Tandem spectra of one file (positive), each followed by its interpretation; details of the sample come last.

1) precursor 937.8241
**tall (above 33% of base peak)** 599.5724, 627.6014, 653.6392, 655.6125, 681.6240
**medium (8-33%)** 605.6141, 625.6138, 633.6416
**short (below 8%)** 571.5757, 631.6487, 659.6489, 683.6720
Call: The ion is C59H110NaO6+. This scan alone may not settle the call. tR 29.1 min.

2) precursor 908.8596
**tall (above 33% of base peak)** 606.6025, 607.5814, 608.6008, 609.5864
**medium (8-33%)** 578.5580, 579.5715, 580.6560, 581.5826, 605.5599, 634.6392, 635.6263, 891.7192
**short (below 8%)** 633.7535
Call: The ion is C57H112NO6+. What was isolated is the M+2 isotope of that ion. tR 29.2 min.

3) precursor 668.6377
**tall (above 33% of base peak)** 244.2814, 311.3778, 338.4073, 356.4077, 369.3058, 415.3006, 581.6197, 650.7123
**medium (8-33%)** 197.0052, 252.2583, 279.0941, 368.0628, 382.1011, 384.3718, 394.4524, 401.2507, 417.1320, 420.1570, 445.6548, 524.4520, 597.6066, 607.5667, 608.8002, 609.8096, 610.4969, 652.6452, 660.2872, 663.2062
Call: Best ion formula, uncertain: C45H82NO2+. This scan alone may not settle the call. tR 29.1 min.

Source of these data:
Organism: Homo sapiens
Acquired on: LTQ Orbitrap Velos
Treatment: viral protein NSP7 plasmid
Strain: HEK293T
Time: 48 h
Material: cells
Title: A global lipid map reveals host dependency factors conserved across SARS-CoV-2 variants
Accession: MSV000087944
